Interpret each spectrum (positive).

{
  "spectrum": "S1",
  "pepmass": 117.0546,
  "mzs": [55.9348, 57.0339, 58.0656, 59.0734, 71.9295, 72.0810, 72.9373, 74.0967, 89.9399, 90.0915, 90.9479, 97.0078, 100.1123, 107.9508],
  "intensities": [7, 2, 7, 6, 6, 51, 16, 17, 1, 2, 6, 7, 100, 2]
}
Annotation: Ion formula probably C5H9O3+. Much of the strong signal is not assigned to this ion.

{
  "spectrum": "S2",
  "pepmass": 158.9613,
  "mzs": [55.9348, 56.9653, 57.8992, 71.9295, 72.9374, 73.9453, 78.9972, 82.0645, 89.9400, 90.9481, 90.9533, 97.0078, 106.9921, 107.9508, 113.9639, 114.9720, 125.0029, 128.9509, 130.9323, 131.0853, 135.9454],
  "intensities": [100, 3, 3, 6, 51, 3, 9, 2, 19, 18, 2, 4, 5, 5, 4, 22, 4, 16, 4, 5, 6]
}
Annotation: Likely inorganic or metal-containing ion.

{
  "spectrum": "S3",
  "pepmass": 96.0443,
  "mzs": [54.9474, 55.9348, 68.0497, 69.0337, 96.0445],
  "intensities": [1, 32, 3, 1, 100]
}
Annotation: Ion formula probably C5H6NO+.

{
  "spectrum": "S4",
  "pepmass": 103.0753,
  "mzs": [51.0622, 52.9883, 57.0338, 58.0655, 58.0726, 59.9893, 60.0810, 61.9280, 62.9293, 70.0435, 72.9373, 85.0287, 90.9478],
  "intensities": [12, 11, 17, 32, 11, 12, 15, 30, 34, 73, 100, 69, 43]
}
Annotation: Ion C5H11O2+, likely [M+H]+ of C5H10O2; structure open. Much of the strong signal is not assigned to this ion.

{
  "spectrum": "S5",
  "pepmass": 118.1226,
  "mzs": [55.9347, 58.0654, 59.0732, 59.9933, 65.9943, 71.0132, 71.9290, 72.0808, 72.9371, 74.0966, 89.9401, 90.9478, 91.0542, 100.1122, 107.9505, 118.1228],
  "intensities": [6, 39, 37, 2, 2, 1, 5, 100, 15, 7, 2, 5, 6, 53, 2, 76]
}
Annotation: Likely N,N-Diethylethanolamine, CCN(CC)CCO (C6H15NO, [M+H]+). Likely class: Organonitrogen compounds.
Peaks: m/z 58.0654 C3H8N+ | m/z 72.0808 C4H10N+ | m/z 74.0966 C4H12N+ | m/z 100.1122 C6H14N+ | m/z 118.1228 precursor
Structure candidates for C6H15NO [M+H]+, most likely first: 0.72 N,N-Diethylethanolamine, CCN(CC)CCO | 0.28 none of these

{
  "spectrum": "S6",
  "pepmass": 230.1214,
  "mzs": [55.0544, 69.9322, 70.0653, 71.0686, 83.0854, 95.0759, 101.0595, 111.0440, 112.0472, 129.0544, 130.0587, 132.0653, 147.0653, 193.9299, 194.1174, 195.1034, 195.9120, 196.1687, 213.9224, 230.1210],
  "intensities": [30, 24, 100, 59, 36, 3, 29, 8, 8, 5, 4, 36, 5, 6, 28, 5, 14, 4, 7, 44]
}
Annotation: By mass alone: 111.0440 C6H7O2+, 101.0595 C5H9O2+, 83.0854 C6H11+, 70.0653 C4H8N+, 55.0544 C4H7+. No confident formula. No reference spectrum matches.

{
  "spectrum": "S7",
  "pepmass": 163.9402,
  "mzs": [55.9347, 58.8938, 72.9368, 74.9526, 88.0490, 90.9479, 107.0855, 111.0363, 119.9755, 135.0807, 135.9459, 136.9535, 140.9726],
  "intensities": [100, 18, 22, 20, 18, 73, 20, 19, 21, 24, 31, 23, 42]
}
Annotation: Likely inorganic or metal-containing ion.

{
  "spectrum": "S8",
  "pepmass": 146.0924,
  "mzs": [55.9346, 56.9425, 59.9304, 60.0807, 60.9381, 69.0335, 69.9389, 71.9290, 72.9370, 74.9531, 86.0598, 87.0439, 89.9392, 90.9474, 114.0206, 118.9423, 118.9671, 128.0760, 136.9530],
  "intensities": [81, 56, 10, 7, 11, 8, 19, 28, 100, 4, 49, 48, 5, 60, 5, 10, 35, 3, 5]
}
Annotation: Ion formula C5H12N3O2+; adduct and structure open. Much of the strong signal is not assigned to this ion.

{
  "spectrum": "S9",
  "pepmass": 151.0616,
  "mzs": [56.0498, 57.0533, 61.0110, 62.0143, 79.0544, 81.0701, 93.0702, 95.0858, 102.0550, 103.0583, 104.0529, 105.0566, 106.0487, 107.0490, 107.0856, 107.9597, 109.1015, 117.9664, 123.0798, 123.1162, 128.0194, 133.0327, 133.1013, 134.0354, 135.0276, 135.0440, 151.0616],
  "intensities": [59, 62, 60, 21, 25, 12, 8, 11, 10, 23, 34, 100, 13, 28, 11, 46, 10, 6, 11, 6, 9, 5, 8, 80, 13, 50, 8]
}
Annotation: Ion formula probably C6H7N4O+. The call may need more than this one scan.

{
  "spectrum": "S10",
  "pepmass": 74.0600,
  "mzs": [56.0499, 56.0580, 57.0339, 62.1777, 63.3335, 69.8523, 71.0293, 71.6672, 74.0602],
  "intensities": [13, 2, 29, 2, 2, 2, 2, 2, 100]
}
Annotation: Ion C3H8NO+, likely [M+H]+ of C3H7NO; structure open.
Peaks: m/z 56.0499 C3H6N+ | m/z 57.0339 C3H5O+ | m/z 74.0602 precursor
Structure candidates for C3H7NO [M+H]+, most likely first: 0.51 Aminoacetone, CC(=O)CN | 0.49 none of these

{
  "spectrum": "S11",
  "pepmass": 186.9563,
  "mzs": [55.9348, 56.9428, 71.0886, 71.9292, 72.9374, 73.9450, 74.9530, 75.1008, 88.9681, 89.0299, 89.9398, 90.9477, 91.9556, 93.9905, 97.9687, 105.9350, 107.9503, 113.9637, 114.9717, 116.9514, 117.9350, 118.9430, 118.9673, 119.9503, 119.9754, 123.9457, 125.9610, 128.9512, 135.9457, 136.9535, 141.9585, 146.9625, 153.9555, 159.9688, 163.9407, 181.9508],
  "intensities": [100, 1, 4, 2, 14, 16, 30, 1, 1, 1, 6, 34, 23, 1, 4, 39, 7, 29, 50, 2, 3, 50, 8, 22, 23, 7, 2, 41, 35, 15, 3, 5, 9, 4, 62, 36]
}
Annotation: Likely inorganic or metal-containing ion.

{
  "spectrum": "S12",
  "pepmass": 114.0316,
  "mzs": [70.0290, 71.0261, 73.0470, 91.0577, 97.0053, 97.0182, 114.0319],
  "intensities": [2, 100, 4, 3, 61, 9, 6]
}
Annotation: Precursor loses NH3 to 97.0053, HNCO to 71.0261. No confident formula. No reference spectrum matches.

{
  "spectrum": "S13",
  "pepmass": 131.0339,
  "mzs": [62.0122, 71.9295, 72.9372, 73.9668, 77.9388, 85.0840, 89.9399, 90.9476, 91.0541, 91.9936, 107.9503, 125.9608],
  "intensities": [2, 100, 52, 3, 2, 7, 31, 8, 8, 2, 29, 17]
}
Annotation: Ion formula probably C5H7O4+. Much of the strong signal is not assigned to this ion.

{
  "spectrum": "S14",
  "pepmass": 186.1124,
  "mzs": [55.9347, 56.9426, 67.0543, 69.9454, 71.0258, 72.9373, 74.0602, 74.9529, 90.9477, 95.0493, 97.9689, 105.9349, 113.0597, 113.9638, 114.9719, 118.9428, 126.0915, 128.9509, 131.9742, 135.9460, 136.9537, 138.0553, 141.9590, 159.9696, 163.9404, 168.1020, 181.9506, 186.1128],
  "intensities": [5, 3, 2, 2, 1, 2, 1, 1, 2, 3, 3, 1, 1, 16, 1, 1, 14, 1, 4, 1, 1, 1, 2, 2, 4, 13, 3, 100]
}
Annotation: Ion C9H16NO3+, likely [M+H]+ of C9H15NO3; structure open.

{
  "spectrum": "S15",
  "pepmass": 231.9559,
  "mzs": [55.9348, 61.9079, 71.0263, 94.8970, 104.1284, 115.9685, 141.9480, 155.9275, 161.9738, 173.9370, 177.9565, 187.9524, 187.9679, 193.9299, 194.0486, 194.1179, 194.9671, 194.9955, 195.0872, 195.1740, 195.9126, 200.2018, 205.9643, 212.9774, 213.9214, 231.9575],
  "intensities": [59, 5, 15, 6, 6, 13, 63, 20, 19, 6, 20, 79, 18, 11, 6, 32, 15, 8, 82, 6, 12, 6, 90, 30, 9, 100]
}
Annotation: Likely inorganic or metal-containing ion.
